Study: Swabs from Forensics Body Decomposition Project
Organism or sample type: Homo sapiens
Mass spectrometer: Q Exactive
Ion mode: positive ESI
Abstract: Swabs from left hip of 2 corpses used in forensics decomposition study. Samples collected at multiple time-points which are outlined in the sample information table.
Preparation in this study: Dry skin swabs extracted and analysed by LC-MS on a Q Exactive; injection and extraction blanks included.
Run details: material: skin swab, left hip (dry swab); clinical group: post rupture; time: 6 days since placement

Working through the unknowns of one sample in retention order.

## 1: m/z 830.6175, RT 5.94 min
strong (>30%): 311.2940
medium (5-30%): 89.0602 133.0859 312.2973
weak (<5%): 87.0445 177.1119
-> [M+NH4]+ of C42H84O14; probably CCCCCCCCCCCCCCCCCC(=O)OCCOCCOCCOCCOCCOCCOCCOCCOCCOCCOCCOCCO or a near isomer. Likely class: Fatty Acyls.
Ranked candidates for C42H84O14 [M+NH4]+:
  CCCCCCCCCCCCCCCCCC(=O)OCCOCCOCCOCCOCCOCCOCCOCCOCCOCCOCCOCCO, p=73%
  none of these, p=27%
Peak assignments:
  m/z 89.0602 C4H9O2+
  m/z 311.2940 C20H39O2+

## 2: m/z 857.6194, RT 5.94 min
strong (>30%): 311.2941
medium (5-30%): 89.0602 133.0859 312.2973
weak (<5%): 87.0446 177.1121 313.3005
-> Tentative composition C44H89O15+.
Peak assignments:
  m/z 89.0602 C4H9O2+
  m/z 311.2941 C20H39O2+

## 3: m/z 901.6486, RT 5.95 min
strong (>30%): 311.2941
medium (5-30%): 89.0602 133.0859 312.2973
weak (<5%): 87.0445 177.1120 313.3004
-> Tentative composition C46H93O16+.
Ranked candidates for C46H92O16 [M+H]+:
  CCCCCCCCCCCCCCCCCC(=O)OCCOCCOCCOCCOCCOCCOCCOCCOCCOCCOCCOCCOCCOCCO, p=49%
  none of these, p=51%
Peak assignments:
  m/z 87.0445 C4H7O2+
  m/z 89.0602 C4H9O2+
  m/z 311.2941 C20H39O2+

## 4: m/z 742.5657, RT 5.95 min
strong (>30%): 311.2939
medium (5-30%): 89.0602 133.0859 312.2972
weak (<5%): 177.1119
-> Tentatively CCCCCCCCCCCCCCCCCC(=O)OCCOCCOCCOCCOCCOCCOCCOCCOCCOCCO or a related isomer (C38H76O12, [M+NH4]+). Likely class: Fatty Acyls.
Ranked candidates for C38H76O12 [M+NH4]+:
  CCCCCCCCCCCCCCCCCC(=O)OCCOCCOCCOCCOCCOCCOCCOCCOCCOCCO, p=69%
  none of these, p=31%
Peak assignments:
  m/z 89.0602 C4H9O2+
  m/z 311.2939 C20H39O2+

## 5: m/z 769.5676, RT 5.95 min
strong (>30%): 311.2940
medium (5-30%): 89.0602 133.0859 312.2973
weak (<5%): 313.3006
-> Tentatively CCCCCCCCCCCCCCCCCC(=O)OCCOCCOCCOCCOCCOCCOCCOCCOCCOCCOCCO or a related isomer (C40H80O13, [M+H]+).
Ranked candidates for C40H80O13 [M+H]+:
  CCCCCCCCCCCCCCCCCC(=O)OCCOCCOCCOCCOCCOCCOCCOCCOCCOCCOCCO, p=67%
  none of these, p=33%
Peak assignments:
  m/z 89.0602 C4H9O2+
  m/z 311.2940 C20H39O2+

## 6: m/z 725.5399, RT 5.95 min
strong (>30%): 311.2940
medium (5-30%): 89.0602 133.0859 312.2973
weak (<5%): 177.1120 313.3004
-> Tentatively CCCCCCCCCCCCCCCCCC(=O)OCCOCCOCCOCCOCCOCCOCCOCCOCCOCCO or a related isomer (C38H76O12, [M+H]+).
Ranked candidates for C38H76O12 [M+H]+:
  CCCCCCCCCCCCCCCCCC(=O)OCCOCCOCCOCCOCCOCCOCCOCCOCCOCCO, p=58%
  none of these, p=42%
Peak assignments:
  m/z 89.0602 C4H9O2+
  m/z 311.2940 C20H39O2+

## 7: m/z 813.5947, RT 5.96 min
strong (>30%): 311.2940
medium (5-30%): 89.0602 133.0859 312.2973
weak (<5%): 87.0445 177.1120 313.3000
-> Tentatively CCCCCCCCCCCCCCCCCC(=O)OCCOCCOCCOCCOCCOCCOCCOCCOCCOCCOCCOCCO or a related isomer (C42H84O14, [M+H]+). Likely class: Fatty Acyls.
Ranked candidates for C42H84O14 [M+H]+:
  CCCCCCCCCCCCCCCCCC(=O)OCCOCCOCCOCCOCCOCCOCCOCCOCCOCCOCCOCCO, p=68%
  none of these, p=32%
Peak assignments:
  m/z 89.0602 C4H9O2+
  m/z 311.2940 C20H39O2+

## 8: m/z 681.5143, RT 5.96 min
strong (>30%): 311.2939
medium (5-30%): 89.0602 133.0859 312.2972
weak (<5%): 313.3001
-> Tentatively CCCCCCCCCCCCCCCCCC(=O)OCCOCCOCCOCCOCCOCCOCCOCCOCCO or a related isomer (C36H72O11, [M+H]+). Likely class: Fatty Acyls.
Ranked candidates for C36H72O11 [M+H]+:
  CCCCCCCCCCCCCCCCCC(=O)OCCOCCOCCOCCOCCOCCOCCOCCOCCO, p=68%
  none of these, p=32%
Peak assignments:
  m/z 89.0602 C4H9O2+
  m/z 311.2939 C20H39O2+

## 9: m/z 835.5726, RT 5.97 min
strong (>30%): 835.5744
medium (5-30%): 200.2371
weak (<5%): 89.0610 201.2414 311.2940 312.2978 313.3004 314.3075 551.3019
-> Composition C42H84NaO14+; not identified further. Another ion of the same compound would help confirm this.

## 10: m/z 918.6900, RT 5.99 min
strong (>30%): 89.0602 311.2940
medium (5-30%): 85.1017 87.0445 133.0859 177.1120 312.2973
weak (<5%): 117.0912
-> Fragments with one fitting formula: 89.0602 C4H9O2+, 87.0445 C4H7O2+, 85.1017 C6H13+. Commonly read as 89.0602 (polyethylene glycol unit), though other structures fit. Formula: undetermined. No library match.

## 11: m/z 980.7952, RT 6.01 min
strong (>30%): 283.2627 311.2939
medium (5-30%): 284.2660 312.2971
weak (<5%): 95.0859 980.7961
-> Tentatively CCCCCCCCCCCCCCCCCC(=O)OCCOCCOCCOCCOCCOCCOCCOCCOCCOCCOC(=O)CCCCCCCCCCCCCCC or a related isomer (C54H106O13, [M+NH4]+). Likely class: Glycerolipids.
Ranked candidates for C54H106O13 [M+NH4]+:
  CCCCCCCCCCCCCCCCCC(=O)OCCOCCOCCOCCOCCOCCOCCOCCOCCOCCOC(=O)CCCCCCCCCCCCCCC, p=60%
  none of these, p=40%
Peak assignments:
  m/z 283.2627 C18H35O2+
  m/z 311.2939 C20H39O2+
  m/z 980.7961 C54H110NO13+ (precursor)

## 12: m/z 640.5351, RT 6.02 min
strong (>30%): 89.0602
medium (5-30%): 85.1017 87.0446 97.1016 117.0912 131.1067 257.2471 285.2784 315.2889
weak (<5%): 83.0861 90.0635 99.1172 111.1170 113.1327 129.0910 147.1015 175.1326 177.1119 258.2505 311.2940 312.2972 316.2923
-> Ion C34H74NO9+, likely [M+NH4]+ of C34H70O9; structure open. Likely class: Organooxygen compounds.
Ranked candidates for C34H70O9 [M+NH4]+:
  CCCCCCCCCCCCOCC(C)OCC(C)OCC(C)OCC(C)OCC(C)OCC(C)OCCOCCO, p=10%
  none of these, p=90%
Peak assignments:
  m/z 85.1017 C6H13+
  m/z 87.0446 C4H7O2+
  m/z 97.1016 C7H13+
  m/z 117.0912 C6H13O2+
  m/z 131.1067 C7H15O2+
  m/z 257.2471 C16H33O2+
  m/z 285.2784 C18H37O2+
  m/z 315.2889 C19H39O3+

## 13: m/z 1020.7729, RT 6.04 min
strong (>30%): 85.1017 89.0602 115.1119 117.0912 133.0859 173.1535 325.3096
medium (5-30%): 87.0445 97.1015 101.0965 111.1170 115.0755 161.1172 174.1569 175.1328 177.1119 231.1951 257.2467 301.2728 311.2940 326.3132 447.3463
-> Tentative composition C52H110NO17+.
Ranked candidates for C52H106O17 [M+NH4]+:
  CCCCOCC(C)OCC(C)OCC(C)OCC(C)OCC(C)OCC(C)OCC(C)OCC(C)OCC(C)OCC(C)OCC(C)OCC(C)OCC(C)OCC(C)OCC(C)OCC(C)O, p=31%
  none of these, p=69%
Peak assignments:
  m/z 85.1017 C6H13+
  m/z 87.0445 C4H7O2+
  m/z 89.0602 C4H9O2+
  m/z 97.1015 C7H13+
  m/z 101.0965 C6H13O+
  m/z 111.1170 C8H15+
  m/z 115.0755 C6H11O2+
  m/z 115.1119 C7H15O+
  m/z 117.0912 C6H13O2+
  m/z 161.1172 C8H17O3+
  m/z 173.1535 C10H21O2+
  m/z 175.1328 C9H19O3+
  m/z 231.1951 C13H27O3+
  m/z 257.2467 C16H33O2+
  m/z 301.2728 C18H37O3+
  m/z 311.2940 C20H39O2+
  m/z 325.3096 C21H41O2+
  m/z 447.3463 C28H47O4+

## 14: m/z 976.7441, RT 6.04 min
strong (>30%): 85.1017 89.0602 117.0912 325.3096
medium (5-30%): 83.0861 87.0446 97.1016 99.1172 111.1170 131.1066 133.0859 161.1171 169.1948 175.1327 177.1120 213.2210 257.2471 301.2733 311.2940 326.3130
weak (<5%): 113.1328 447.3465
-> Fragments with one fitting formula: 169.1948 C12H25+, 111.1170 C8H15+, 99.1172 C7H15+, 97.1016 C7H13+, 89.0602 C4H9O2+, 87.0446 C4H7O2+, 85.1017 C6H13+, 83.0861 C6H11+. Commonly read as 89.0602 (polyethylene glycol unit), though other structures fit. Formula: undetermined. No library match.

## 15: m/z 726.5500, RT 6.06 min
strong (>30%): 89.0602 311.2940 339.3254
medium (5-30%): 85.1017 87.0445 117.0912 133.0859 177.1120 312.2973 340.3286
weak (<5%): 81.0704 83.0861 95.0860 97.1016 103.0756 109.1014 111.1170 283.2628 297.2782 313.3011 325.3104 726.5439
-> Fragments with one fitting formula: 89.0602 C4H9O2+, 87.0445 C4H7O2+, 85.1017 C6H13+. Commonly read as 89.0602 (polyethylene glycol unit), though other structures fit. Formula: undetermined. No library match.

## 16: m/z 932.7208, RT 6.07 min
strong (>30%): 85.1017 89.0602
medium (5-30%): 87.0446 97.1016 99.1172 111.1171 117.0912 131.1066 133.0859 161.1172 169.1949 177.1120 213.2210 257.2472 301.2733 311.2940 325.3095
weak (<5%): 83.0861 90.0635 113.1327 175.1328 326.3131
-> Tentative composition C48H102NO15+. A better scan would help confirm this.
Peak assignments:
  m/z 83.0861 C6H11+
  m/z 85.1017 C6H13+
  m/z 87.0446 C4H7O2+
  m/z 89.0602 C4H9O2+
  m/z 97.1016 C7H13+
  m/z 99.1172 C7H15+
  m/z 111.1171 C8H15+
  m/z 113.1327 C8H17+
  m/z 117.0912 C6H13O2+
  m/z 131.1066 C7H15O2+
  m/z 161.1172 C8H17O3+
  m/z 169.1949 C12H25+
  m/z 175.1328 C9H19O3+
  m/z 213.2210 C14H29O+
  m/z 257.2472 C16H33O2+
  m/z 301.2733 C18H37O3+
  m/z 311.2940 C20H39O2+
  m/z 325.3095 C21H41O2+

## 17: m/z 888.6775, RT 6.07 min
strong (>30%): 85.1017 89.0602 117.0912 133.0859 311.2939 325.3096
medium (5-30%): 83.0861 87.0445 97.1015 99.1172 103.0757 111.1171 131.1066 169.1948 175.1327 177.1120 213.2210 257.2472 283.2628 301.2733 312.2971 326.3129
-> Fragments with one fitting formula: 169.1948 C12H25+, 111.1171 C8H15+, 99.1172 C7H15+, 97.1015 C7H13+, 89.0602 C4H9O2+, 87.0445 C4H7O2+, 85.1017 C6H13+, 83.0861 C6H11+. Commonly read as 89.0602 (polyethylene glycol unit), though other structures fit. Formula: undetermined. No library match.

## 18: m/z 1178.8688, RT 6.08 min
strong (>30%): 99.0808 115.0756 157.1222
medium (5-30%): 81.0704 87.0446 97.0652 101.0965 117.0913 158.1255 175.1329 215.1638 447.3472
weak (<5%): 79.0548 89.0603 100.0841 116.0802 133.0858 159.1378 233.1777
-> Fragments with one fitting formula: 87.0446 C4H7O2+, 81.0704 C6H9+. Formula: undetermined. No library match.

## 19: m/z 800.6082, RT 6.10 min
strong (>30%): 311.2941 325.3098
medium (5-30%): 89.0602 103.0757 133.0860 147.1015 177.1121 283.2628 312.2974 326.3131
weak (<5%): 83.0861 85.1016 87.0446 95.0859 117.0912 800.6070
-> Ion C41H86NO13+, likely [M+NH4]+ of C41H82O13; structure open.
Peak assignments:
  m/z 89.0602 C4H9O2+
  m/z 103.0757 C5H11O2+
  m/z 147.1015 C7H15O3+
  m/z 283.2628 C18H35O2+
  m/z 311.2941 C20H39O2+
  m/z 325.3098 C21H41O2+
  m/z 800.6070 C41H86NO13+ (precursor)

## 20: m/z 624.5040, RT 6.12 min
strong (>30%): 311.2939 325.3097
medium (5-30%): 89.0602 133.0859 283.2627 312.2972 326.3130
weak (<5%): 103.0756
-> Ion C33H70NO9+, likely [M+NH4]+ of C33H66O9; structure open.
Ranked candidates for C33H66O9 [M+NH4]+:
  CCCCCCCCCCCCCCCCCC(=O)OCCOCCOCCOCCOCCOCCOCCOC, p=30%
  CCCCCCCCCCCCCCCCCCC(=O)OCCOCCOCCOCCOCCOCCOCCO (in silico), p=5%
  none of these, p=65%
Peak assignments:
  m/z 283.2627 C18H35O2+
  m/z 311.2939 C20H39O2+
  m/z 325.3097 C21H41O2+

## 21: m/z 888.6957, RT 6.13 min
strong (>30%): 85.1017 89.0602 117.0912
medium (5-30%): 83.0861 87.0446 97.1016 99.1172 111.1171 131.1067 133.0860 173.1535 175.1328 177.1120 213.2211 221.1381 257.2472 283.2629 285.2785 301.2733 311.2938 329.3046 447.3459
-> Ion C46H98NO14+, likely [M+NH4]+ of C46H94O14; structure open.
Peak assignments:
  m/z 83.0861 C6H11+
  m/z 85.1017 C6H13+
  m/z 87.0446 C4H7O2+
  m/z 89.0602 C4H9O2+
  m/z 97.1016 C7H13+
  m/z 99.1172 C7H15+
  m/z 111.1171 C8H15+
  m/z 117.0912 C6H13O2+
  m/z 131.1067 C7H15O2+
  m/z 173.1535 C10H21O2+
  m/z 175.1328 C9H19O3+
  m/z 213.2211 C14H29O+
  m/z 221.1381 C10H21O5+
  m/z 257.2472 C16H33O2+
  m/z 283.2629 C18H35O2+
  m/z 285.2785 C18H37O2+
  m/z 301.2733 C18H37O3+
  m/z 311.2938 C20H39O2+
  m/z 329.3046 C20H41O3+
  m/z 447.3459 C28H47O4+

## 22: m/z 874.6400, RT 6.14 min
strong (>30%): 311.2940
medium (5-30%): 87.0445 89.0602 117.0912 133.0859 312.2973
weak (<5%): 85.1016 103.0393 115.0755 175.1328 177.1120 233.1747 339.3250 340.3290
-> Ion C44H92NO15+, likely [M+NH4]+ of C44H88O15; structure open.
Ranked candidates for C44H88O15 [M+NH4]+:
  CCCCCCCCCCCCCCCCCC(=O)OCCOCCOCCOCCOCCOCCOCCOCCOCCOCCOCCOCCOCCO (in silico), p=22%
  none of these, p=78%
Peak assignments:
  m/z 87.0445 C4H7O2+
  m/z 89.0602 C4H9O2+
  m/z 117.0912 C6H13O2+
  m/z 311.2940 C20H39O2+
  m/z 339.3250 C22H43O2+
